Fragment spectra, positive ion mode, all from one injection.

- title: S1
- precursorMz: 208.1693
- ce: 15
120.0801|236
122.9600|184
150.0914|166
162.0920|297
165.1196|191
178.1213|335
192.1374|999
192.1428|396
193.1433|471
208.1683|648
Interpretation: Tentative composition C13H22NO+. RT 838 s.

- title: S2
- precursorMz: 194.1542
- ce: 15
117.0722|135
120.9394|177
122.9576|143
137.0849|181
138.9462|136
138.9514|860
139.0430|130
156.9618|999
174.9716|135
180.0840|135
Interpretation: No annotation. The spectrum may be mixed. RT 782 s.

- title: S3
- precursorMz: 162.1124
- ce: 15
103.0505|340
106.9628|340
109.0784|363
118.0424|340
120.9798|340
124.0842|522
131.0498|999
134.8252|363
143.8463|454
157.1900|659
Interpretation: Tentative composition C7H16NO3+. A better scan would help confirm this. Some main peaks are unassigned, so the spectrum may be mixed. RT 796 s.

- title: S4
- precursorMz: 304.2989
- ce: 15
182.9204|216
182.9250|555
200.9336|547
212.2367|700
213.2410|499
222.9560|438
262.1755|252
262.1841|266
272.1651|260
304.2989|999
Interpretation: Tentative composition C21H38N+. Some main peaks are unassigned, so the spectrum may be mixed. RT 785 s.

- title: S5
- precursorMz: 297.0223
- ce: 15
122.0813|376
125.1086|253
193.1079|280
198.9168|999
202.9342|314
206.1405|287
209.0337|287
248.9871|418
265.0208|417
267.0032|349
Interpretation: Not annotated. RT 813 s.

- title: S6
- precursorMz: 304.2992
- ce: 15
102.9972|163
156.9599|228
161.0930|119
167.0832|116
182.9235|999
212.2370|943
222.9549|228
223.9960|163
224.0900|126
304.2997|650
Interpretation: Tentative composition C21H38N+. Some main peaks are unassigned, so the spectrum may be mixed. RT 817 s.

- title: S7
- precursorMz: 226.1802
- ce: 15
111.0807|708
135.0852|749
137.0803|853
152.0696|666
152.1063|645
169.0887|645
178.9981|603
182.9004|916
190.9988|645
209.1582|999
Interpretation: Tentative composition C13H24NO2+. A better scan would help confirm this. Some main peaks are unassigned, so the spectrum may be mixed. RT 811 s.

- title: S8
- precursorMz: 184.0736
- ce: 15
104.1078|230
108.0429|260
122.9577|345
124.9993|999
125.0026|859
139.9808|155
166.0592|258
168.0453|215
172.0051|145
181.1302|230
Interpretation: Composition C5H15NO4P+; not identified further. A better scan would help confirm this. Some main peaks are unassigned, so the spectrum may be mixed. RT 784 s.

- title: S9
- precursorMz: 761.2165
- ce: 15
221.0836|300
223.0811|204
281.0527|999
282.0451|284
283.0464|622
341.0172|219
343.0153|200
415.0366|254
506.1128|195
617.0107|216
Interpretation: Likely siloxane background ion. A better scan would help confirm this. RT 842 s.

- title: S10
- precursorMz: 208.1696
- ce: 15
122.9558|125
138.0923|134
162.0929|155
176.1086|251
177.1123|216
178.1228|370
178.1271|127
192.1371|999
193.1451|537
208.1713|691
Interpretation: Composition C13H22NO+; not identified further. A better scan would help confirm this. RT 789 s.

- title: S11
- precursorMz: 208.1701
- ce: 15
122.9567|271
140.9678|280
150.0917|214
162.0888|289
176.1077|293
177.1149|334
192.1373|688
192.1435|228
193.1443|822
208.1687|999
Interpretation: Tentative composition C13H22NO+. A better scan would help confirm this. RT 805 s.

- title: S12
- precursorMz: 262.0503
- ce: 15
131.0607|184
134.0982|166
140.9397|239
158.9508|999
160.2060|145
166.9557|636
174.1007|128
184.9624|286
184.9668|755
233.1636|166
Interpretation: Likely inorganic or metal-containing ion. A better scan would help confirm this. RT 787 s.

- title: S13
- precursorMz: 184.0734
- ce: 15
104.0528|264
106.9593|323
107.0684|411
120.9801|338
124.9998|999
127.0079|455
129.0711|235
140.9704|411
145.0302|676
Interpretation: Composition C5H15NO4P+; not identified further. A better scan would help confirm this. Some main peaks are unassigned, so the spectrum may be mixed. RT 803 s.

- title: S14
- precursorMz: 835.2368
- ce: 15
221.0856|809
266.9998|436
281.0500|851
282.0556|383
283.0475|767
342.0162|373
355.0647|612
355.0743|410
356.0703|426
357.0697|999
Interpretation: Likely siloxane background ion. A better scan would help confirm this. The spectrum may be mixed. RT 810 s.

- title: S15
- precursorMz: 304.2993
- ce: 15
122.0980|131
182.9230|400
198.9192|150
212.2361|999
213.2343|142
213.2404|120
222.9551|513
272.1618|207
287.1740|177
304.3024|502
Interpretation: [M]+ of C21H38N; a weak lead is Benzododecinium, CCCCCCCCCCCC[N+](C)(C)Cc1ccccc1 or something close to it. Some main peaks are unassigned, so the spectrum may be mixed. RT 834 s.

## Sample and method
MS platform: Waters SYNAPT G2-S
